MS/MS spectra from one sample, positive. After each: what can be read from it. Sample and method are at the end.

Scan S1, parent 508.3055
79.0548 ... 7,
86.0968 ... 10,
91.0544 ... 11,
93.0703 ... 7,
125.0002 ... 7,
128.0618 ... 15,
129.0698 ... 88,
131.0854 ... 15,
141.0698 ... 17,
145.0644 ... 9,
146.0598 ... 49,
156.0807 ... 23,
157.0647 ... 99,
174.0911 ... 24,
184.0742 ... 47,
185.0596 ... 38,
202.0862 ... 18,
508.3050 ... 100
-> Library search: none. Formula: undetermined. Low-mass fragments fit 156.0807 C11H10N+, 141.0698 C11H9+, 131.0854 C10H11+, 129.0698 C10H9+, 93.0703 C7H9+, 91.0544 C7H7+, 86.0968 C5H12N+, 79.0548 C6H7+. CE 27.5.

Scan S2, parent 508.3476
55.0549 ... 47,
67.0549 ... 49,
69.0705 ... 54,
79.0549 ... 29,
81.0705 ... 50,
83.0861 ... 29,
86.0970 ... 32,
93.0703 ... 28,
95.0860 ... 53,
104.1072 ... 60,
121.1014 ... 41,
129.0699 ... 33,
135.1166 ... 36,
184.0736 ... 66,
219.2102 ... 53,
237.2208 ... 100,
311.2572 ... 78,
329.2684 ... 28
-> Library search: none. Formula: undetermined. Low-mass fragments fit 135.1166 C10H15+, 129.0699 C10H9+, 121.1014 C9H13+, 104.1072 C5H14NO+, 95.0860 C7H11+, 93.0703 C7H9+, 86.0970 C5H12N+, 83.0861 C6H11+, 81.0705 C6H9+, 79.0549 C6H7+, 69.0705 C5H9+, 67.0549 C5H7+, 55.0549 C4H7+. Commonly read as 104.1072 (choline), though other structures fit. CE 27.5.

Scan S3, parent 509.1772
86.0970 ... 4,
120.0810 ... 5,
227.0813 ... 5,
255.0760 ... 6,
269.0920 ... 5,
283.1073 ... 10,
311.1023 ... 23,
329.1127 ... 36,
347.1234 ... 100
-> Likely formula C23H28N2O11 ([M+H]+, ion C23H29N2O11+). (p = 0.75). CE 27.5.
Peak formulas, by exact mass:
- 86.0970 = C5H12N+
- 120.0810 = C8H10N+
- 227.0813 = C13H11N2O2+
- 255.0760 = C14H11N2O3+
- 269.0920 = C15H13N2O3+
- 283.1073 = C16H15N2O3+
- 311.1023 = C17H15N2O4+
- 329.1127 = C17H17N2O5+
- 347.1234 = C17H19N2O6+

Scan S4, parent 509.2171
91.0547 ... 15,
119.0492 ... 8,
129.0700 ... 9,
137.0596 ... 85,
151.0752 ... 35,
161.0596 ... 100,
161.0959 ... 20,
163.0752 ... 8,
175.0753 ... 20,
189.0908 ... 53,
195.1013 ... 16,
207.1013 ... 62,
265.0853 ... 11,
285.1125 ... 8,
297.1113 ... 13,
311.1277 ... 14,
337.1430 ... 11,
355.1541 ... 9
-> Likely formula C29H32O8 ([M+H]+, ion C29H33O8+). (p = 0.83). CE 27.5.
Peak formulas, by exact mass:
- 91.0547 = C7H7+
- 119.0492 = C8H7O+
- 129.0700 = C10H9+
- 137.0596 = C8H9O2+
- 151.0752 = C9H11O2+
- 161.0596 = C10H9O2+
- 161.0959 = C11H13O+
- 163.0752 = C10H11O2+
- 175.0753 = C11H11O2+
- 189.0908 = C12H13O2+
- 195.1013 = C11H15O3+
- 207.1013 = C12H15O3+
- 265.0853 = C17H13O3+
- 285.1125 = C17H17O4+
- 297.1113 = C18H17O4+
- 311.1277 = C19H19O4+
- 337.1430 = C21H21O4+
- 355.1541 = C21H23O5+

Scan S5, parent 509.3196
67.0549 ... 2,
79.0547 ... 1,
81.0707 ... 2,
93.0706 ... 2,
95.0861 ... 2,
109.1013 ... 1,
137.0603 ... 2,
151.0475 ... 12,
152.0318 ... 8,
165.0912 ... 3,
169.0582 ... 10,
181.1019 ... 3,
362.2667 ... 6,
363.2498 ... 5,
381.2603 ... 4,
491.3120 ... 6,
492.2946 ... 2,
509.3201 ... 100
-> Best ion formula, uncertain: C25H46N2NaO7+. (p = 0.83). CE 27.5.
Peak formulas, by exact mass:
- 67.0549 = C5H7+
- 79.0547 = C6H7+
- 81.0707 = C6H9+
- 93.0706 = C7H9+
- 95.0861 = C7H11+
- 109.1013 = C8H13+
- 137.0603 = C8H9O2+
- 151.0475 = C5H8N2NaO2+
- 152.0318 = C5H7NNaO3+
- 165.0912 = C10H13O2+
- 169.0582 = C5H10N2NaO3+
- 181.1019 = C14H13+
- 362.2667 = C20H37NNaO3+
- 491.3120 = C25H44N2NaO6+
- 492.2946 = C25H43NNaO7+
- 509.3201 = C25H46N2NaO7+ precursor

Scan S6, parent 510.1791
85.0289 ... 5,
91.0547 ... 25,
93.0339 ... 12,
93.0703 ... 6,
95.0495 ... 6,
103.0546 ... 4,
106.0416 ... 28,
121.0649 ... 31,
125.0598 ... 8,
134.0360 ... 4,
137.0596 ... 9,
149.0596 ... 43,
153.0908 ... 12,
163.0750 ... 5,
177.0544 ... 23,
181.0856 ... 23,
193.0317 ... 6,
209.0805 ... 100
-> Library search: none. Ranked ion formulas (unconfirmed): C18H33NNaO14+ (100% of fragment height); C24H32NO9S+ (100% of fragment height); C20H32NO14+ (97% of fragment height). The first would be C18H33NO14 as [M+Na]+. If C18H33NNaO14+: peaks explained: 209.0805 C11H13O4+, 193.0317 C4H10NaO7+, 181.0856 C10H13O3+, 177.0544 C10H9O3+, 163.0750 C10H11O2+, 153.0908 C9H13O2+, 149.0596 C9H9O2+, 137.0596 C8H9O2+, 125.0598 C7H9O2+, 121.0649 C8H9O+, 103.0546 C8H7+, 95.0495 C6H7O+, 93.0703 C7H9+, 93.0339 C6H5O+, 91.0547 C7H7+, 85.0289 C4H5O2+. CE 27.5.

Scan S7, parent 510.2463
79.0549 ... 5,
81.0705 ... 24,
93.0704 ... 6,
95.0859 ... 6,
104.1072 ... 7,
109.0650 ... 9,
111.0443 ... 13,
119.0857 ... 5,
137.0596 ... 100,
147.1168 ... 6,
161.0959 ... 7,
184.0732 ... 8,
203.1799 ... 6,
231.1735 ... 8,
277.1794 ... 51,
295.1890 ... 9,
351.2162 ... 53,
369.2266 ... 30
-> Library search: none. Ranked ion formulas (unconfirmed): C27H37NNaO7+ (100% of fragment height). Precursor loses C2H8NO4P to 369.2266. Low-mass fragments fit 147.1168 C11H15+, 119.0857 C9H11+, 111.0443 C6H7O2+, 109.0650 C7H9O+, 104.1072 C5H14NO+, 95.0859 C7H11+, 93.0704 C7H9+, 81.0705 C6H9+, 79.0549 C6H7+. CE 27.5.

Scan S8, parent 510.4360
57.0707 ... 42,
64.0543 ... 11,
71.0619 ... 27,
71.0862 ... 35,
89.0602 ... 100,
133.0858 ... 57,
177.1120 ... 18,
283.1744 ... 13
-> [M+NH4]+ of C27H56O7; a weak lead is CCCCCCCCCCCCCCCOCCOCCOCCOCCOCCOCCO or something close to it. Class: Organooxygen compounds. (p = 0.64). CE 27.5.
Peak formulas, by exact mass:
- 57.0707 = C4H9+
- 71.0862 = C5H11+
- 283.1744 = C12H27O7+
Chance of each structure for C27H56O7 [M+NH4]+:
- CCCCCCCCCCCCCCCOCCOCCOCCOCCOCCOCCO: 64%
- other: 36%

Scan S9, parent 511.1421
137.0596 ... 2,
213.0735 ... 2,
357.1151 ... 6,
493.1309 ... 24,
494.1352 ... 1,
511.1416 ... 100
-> Likely formula C21H28O13 ([M+Na]+, ion C21H28NaO13+). (p = 0.83). CE 27.5.
Peak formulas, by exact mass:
- 137.0596 = C8H9O2+
- 213.0735 = C8H14NaO5+
- 357.1151 = C14H22NaO9+
- 493.1309 = C21H26NaO12+
- 511.1416 = C21H28NaO13+ precursor

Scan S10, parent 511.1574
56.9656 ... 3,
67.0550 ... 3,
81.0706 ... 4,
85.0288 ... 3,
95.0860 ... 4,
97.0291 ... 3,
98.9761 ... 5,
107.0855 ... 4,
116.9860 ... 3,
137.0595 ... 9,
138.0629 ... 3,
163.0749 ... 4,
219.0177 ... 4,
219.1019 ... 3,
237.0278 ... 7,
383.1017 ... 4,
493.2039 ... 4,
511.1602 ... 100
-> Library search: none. Formula: undetermined. Low-mass fragments fit 107.0855 C8H11+, 97.0291 C5H5O2+, 95.0860 C7H11+, 85.0288 C4H5O2+, 81.0706 C6H9+, 67.0550 C5H7+. CE 27.5.

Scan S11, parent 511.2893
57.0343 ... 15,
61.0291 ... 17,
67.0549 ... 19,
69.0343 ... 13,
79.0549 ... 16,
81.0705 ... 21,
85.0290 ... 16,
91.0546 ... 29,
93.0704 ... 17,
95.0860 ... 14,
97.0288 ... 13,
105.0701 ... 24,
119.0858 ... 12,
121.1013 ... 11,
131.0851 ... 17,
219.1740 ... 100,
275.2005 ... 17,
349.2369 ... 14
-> Best ion formula, uncertain: C27H43O9+. (p = 0.78). CE 27.5.
Peak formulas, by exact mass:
- 57.0343 = C3H5O+
- 61.0291 = C2H5O2+
- 67.0549 = C5H7+
- 69.0343 = C4H5O+
- 79.0549 = C6H7+
- 81.0705 = C6H9+
- 85.0290 = C4H5O2+
- 91.0546 = C7H7+
- 93.0704 = C7H9+
- 95.0860 = C7H11+
- 97.0288 = C5H5O2+
- 105.0701 = C8H9+
- 119.0858 = C9H11+
- 121.1013 = C9H13+
- 131.0851 = C10H11+
- 219.1740 = C15H23O+
- 275.2005 = C18H27O2+
- 349.2369 = C21H33O4+

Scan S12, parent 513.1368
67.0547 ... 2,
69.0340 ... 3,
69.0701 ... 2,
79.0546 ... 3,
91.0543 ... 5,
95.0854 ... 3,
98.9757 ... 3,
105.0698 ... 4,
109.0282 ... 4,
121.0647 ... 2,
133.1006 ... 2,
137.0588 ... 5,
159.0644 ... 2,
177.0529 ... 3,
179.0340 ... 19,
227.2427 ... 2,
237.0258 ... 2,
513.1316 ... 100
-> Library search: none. Formula: undetermined. Low-mass fragments fit 133.1006 C10H13+, 105.0698 C8H9+, 95.0854 C7H11+, 91.0543 C7H7+, 79.0546 C6H7+, 69.0701 C5H9+, 69.0340 C4H5O+, 67.0547 C5H7+. Commonly read as 91.0543 (benzyl or tropylium), though other structures fit. CE 27.5.

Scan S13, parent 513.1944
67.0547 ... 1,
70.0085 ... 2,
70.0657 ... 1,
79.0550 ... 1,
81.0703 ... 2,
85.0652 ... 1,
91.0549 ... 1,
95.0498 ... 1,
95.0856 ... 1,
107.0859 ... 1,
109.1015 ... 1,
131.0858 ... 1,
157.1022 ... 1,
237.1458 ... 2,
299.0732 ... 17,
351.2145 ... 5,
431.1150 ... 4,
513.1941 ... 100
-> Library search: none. Formula: undetermined. Low-mass fragments fit 131.0858 C10H11+, 109.1015 C8H13+, 95.0856 C7H11+, 95.0498 C6H7O+, 91.0549 C7H7+, 81.0703 C6H9+. CE 27.5.

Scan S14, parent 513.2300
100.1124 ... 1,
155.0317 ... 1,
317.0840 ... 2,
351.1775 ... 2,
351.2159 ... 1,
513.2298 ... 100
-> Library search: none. Formula: undetermined. Precursor loses C6H10O5 to 351.1775. Low-mass fragments fit 100.1124 C6H14N+. CE 27.5.

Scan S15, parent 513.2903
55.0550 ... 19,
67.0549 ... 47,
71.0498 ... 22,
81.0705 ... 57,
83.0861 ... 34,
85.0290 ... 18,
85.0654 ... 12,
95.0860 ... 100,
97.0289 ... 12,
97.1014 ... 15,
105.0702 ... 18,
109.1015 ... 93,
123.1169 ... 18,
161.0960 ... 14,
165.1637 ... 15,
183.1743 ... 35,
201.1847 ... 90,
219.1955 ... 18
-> Best ion formula, uncertain: C23H45O12+. (p = 0.59). CE 27.5.
Peak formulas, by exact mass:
- 55.0550 = C4H7+
- 67.0549 = C5H7+
- 71.0498 = C4H7O+
- 81.0705 = C6H9+
- 83.0861 = C6H11+
- 85.0290 = C4H5O2+
- 85.0654 = C5H9O+
- 95.0860 = C7H11+
- 97.0289 = C5H5O2+
- 97.1014 = C7H13+
- 105.0702 = C8H9+
- 109.1015 = C8H13+
- 123.1169 = C9H15+
- 161.0960 = C11H13O+
- 165.1637 = C12H21+
- 183.1743 = C12H23O+
- 201.1847 = C12H25O2+
- 219.1955 = C12H27O3+

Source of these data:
Study organism: Clematis chinensis
Acquired on: Q Exactive
Project: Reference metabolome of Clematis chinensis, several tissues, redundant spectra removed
